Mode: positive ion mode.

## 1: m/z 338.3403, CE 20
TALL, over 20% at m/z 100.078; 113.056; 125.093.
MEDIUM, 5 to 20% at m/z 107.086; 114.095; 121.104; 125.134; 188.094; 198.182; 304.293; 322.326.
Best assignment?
Ion formula probably C22H44NO+. A better scan would help confirm this. Some main peaks are unassigned, so the spectrum may be mixed. RT = 3.4 min

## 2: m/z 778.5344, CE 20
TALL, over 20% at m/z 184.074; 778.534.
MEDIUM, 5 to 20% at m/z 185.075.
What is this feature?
Ion C44H77NO8P+, likely [M+H]+ of C44H76NO8P; structure open. Class: Glycerophospholipids. RT = 3.7 min

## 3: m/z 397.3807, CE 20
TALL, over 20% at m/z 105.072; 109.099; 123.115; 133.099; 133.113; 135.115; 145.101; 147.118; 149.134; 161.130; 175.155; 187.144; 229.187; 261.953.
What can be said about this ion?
Composition C29H49+; not identified further. May be an in-source fragment. Some main peaks are unassigned, so the spectrum may be mixed. RT = 3.4 min

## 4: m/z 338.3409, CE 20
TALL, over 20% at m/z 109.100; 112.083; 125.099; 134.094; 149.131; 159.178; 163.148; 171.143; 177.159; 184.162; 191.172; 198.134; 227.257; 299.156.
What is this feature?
Ion formula probably C22H44NO+. A better scan would help confirm this. Some main peaks are unassigned, so the spectrum may be mixed. RT = 3.4 min

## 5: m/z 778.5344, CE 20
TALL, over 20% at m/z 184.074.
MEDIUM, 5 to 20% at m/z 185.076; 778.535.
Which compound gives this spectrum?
Ion C44H77NO8P+, likely [M+H]+ of C44H76NO8P; structure open. RT = 3.7 min

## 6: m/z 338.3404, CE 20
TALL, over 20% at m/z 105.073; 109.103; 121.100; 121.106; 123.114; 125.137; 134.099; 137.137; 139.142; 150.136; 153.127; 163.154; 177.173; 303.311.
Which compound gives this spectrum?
Ion formula probably C22H44NO+. Some main peaks are unassigned, so the spectrum may be mixed. RT = 3.4 min

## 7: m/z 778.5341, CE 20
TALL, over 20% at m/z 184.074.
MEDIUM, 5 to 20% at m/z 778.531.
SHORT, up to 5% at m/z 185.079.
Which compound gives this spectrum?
Ion C44H77NO8P+, likely [M+H]+ of C44H76NO8P; structure open. RT = 3.6 min

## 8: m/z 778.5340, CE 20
TALL, over 20% at m/z 184.074 [C5H15NO4P+].
MEDIUM, 5 to 20% at m/z 185.077; 778.534 [precursor].
What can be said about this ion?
Ion C44H77NO8P+, likely [M+H]+ of C44H76NO8P; structure open. Class: Glycerophospholipids. RT = 3.6 min

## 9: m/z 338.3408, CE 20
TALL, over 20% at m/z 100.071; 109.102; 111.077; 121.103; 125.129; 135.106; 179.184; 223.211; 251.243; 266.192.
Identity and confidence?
Composition C22H44NO+; not identified further. A better scan would help confirm this. Some main peaks are unassigned, so the spectrum may be mixed. RT = 3.4 min

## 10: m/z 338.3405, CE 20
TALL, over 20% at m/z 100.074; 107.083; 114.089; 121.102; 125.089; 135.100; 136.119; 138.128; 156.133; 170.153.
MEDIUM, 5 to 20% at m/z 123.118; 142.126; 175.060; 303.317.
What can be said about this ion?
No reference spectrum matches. No confident formula. Low-mass fragments fit 135.100 C6H15O3+, 123.118 C9H15+, 121.102 C9H13+. RT = 3.5 min

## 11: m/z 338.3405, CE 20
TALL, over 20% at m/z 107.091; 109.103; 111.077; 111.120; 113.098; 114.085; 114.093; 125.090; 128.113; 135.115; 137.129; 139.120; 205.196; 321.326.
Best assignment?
Composition C22H44NO+; not identified further. A better scan would help confirm this. Some main peaks are unassigned, so the spectrum may be mixed. RT = 3.4 min

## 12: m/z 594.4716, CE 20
TALL, over 20% at m/z 147.116 [C11H15+]; 149.133 [C11H17+]; 397.387 [C29H49+].
MEDIUM, 5 to 20% at m/z 109.101 [C8H13+]; 123.116 [C9H15+]; 135.117 [C10H15+]; 137.126; 161.136; 201.168; 203.180 [C15H23+]; 243.215; 397.358; 398.380 [C28H48N+]; 398.397 [C25H52NO2+].
Best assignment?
Ion C35H64NO6+, likely [M+NH4]+ of C35H60O6; structure open. RT = 3.4 min.
Possible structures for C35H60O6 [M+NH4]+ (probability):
- 0.36 Daucosterol, CCC(CCC(C)C1CCC2C3CC=C4CC(OC5OC(CO)C(O)C(O)C5O)CCC4(C)C3CCC12C)C(C)C
- 0.04 CCC(CCC(C)C1CCC2C3CC=C4C(OC5OC(CO)C(O)C(O)C5O)CCCC4(C)C3CCC12C)C(C)C
- 0.60 other

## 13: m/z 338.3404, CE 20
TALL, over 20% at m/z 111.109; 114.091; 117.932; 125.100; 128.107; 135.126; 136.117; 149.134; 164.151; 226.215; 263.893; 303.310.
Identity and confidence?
Ion formula probably C22H44NO+. A better scan would help confirm this. Some main peaks are unassigned, so the spectrum may be mixed. RT = 3.4 min

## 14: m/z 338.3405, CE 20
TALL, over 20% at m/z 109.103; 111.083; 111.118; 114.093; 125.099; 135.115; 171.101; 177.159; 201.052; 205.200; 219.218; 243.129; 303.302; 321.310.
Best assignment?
Ion formula probably C22H44NO+. A better scan would help confirm this. Some main peaks are unassigned, so the spectrum may be mixed. RT = 3.4 min

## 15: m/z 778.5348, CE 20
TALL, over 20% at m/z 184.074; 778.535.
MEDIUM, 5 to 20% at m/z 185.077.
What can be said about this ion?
Ion C44H77NO8P+, likely [M+H]+ of C44H76NO8P; structure open. Class: Glycerophospholipids. RT = 3.6 min

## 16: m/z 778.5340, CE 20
TALL, over 20% at m/z 184.073 [C5H15NO4P+]; 778.534 [precursor].
MEDIUM, 5 to 20% at m/z 185.078.
Which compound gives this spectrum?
Ion C44H77NO8P+, likely [M+H]+ of C44H76NO8P; structure open. Class: Glycerophospholipids. RT = 3.6 min

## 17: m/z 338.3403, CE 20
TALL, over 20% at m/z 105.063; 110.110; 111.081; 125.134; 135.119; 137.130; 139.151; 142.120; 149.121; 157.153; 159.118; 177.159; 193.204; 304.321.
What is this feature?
Composition C22H44NO+; not identified further. A better scan would help confirm this. Some main peaks are unassigned, so the spectrum may be mixed. RT = 3.4 min

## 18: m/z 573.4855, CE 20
TALL, over 20% at m/z 107.092; 109.096; 109.103 [C8H13+]; 119.085 [C9H11+]; 121.100 [C9H13+]; 135.118 [C10H15+]; 137.134 [C10H17+]; 145.106; 147.112; 239.237 [C16H31O+]; 248.225; 261.221 [C18H29O+]; 297.271.
MEDIUM, 5 to 20% at m/z 515.442 [C34H59O3+ (C3H6O lost)].
Best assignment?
Ion formula probably C37H65O4+. RT = 3.6 min.
Possible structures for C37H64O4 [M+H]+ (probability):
- 0.05 CCCCCC=CCC=CCC=CCC=CCCCCCC(=O)OC(CCCCC)CCCCCCCCC(=O)O
- 0.04 CCCCCC=CCC=CCC=CCC=CCCCCCC(=O)OC(CCCCCCCCCC)CCCC(=O)O
- 0.91 other

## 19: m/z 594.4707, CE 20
TALL, over 20% at m/z 161.131 [C12H17+]; 397.383 [C29H49+]; 398.384.
MEDIUM, 5 to 20% at m/z 121.102 [C9H13+]; 135.117 [C10H15+]; 147.119 [C11H15+]; 149.138; 189.162 [C14H21+]; 201.172; 203.177; 215.180 [C16H23+]; 257.226 [C19H29+]; 398.412; 479.248.
Which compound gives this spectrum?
[M+NH4]+ of C35H60O6; a weak lead is Daucosterol, CCC(CCC(C)C1CCC2C3CC=C4CC(OC5OC(CO)C(O)C(O)C5O)CCC4(C)C3CCC12C)C(C)C or something close to it. Class: Steroids and steroid derivatives. RT = 3.4 min.
Possible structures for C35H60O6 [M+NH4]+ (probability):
- 0.54 Daucosterol, CCC(CCC(C)C1CCC2C3CC=C4CC(OC5OC(CO)C(O)C(O)C5O)CCC4(C)C3CCC12C)C(C)C
- 0.46 other

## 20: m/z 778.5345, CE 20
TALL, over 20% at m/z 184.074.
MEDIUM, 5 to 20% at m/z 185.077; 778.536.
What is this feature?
Ion C44H77NO8P+, likely [M+H]+ of C44H76NO8P; structure open. RT = 3.7 min

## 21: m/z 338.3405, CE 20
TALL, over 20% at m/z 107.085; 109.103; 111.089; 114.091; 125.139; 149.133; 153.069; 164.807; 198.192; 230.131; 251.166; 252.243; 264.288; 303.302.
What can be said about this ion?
Ion formula probably C22H44NO+. A better scan would help confirm this. Some main peaks are unassigned, so the spectrum may be mixed. RT = 3.5 min

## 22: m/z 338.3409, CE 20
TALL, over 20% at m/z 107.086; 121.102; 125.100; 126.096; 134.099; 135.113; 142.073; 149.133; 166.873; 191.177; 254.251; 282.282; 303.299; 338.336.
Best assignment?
Ion formula probably C22H44NO+. RT = 3.4 min

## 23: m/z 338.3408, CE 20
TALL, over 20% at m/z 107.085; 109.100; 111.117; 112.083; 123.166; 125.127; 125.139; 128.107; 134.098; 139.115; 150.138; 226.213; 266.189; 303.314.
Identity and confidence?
Composition C22H44NO+; not identified further. A better scan would help confirm this. Some main peaks are unassigned, so the spectrum may be mixed. RT = 3.4 min

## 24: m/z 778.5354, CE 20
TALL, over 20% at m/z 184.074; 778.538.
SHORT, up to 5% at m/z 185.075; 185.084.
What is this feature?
Ion C44H77NO8P+, likely [M+H]+ of C44H76NO8P; structure open. Class: Glycerophospholipids. RT = 3.7 min

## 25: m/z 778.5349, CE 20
TALL, over 20% at m/z 184.073 [C5H15NO4P+]; 778.532 [precursor].
SHORT, up to 5% at m/z 185.075.
What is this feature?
Ion C44H77NO8P+, likely [M+H]+ of C44H76NO8P; structure open. Class: Glycerophospholipids. RT = 3.7 min

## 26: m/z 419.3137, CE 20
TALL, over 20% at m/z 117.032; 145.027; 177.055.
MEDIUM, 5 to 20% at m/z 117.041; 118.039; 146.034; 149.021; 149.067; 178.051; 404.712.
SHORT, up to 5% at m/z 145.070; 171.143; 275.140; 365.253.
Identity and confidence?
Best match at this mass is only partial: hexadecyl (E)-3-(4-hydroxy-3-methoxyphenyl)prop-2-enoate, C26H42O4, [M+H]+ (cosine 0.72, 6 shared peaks). No confident formula. RT = 3.5 min

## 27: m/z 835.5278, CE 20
TALL, over 20% at m/z 575.504 [C37H67O4+]; 576.508.
SHORT, up to 5% at m/z 109.104; 123.117; 239.241; 263.237; 313.264; 337.282; 577.502; 577.523.
Which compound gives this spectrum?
Tentatively the lipid PI 34:2 (C43H79O13P, [M+H]+). RT = 3.7 min

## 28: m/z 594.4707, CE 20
TALL, over 20% at m/z 397.383 [C29H49+].
MEDIUM, 5 to 20% at m/z 135.121; 147.102 [C7H15O3+]; 147.120; 148.118; 161.134 [C12H17+]; 163.149 [C12H19+]; 187.151; 215.168; 243.208 [C18H27+]; 398.382 [C28H48N+].
SHORT, up to 5% at m/z 173.131 [C13H17+]; 175.141; 203.175.
Annotation?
Likely Daucosterol, CCC(CCC(C)C1CCC2C3CC=C4CC(OC5OC(CO)C(O)C(O)C5O)CCC4(C)C3CCC12C)C(C)C or a close isomer (C35H60O6, [M+NH4]+). Class: Steroids and steroid derivatives. RT = 3.4 min.
Possible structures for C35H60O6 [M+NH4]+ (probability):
- 0.42 Daucosterol, CCC(CCC(C)C1CCC2C3CC=C4CC(OC5OC(CO)C(O)C(O)C5O)CCC4(C)C3CCC12C)C(C)C
- 0.07 CCC(CCC(C)C1CCC2CC3CC=C4C(OC5OC(CO)C(O)C(O)C5O)CCCC4(C)C3CC21C)C(C)C
- 0.06 CCC(CCC(C)C1CCC2(C)C3CC=C4CC(OC5OC(CO)C(O)C(O)C5O)CCC4C3CCC12C)C(C)C
- 0.45 other

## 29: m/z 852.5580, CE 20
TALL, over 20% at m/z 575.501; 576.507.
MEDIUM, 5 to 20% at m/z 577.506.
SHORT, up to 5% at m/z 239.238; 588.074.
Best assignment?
Ion formula probably C43H83NO13P+. RT = 3.7 min

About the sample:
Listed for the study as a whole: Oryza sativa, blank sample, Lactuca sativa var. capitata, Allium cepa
MS platform: Waters Xevo G2 Q-Tof
This injection: organism: Solanum tuberosum; cultivar: Danshaku; tissue: subterranean tuber epidermis
Title: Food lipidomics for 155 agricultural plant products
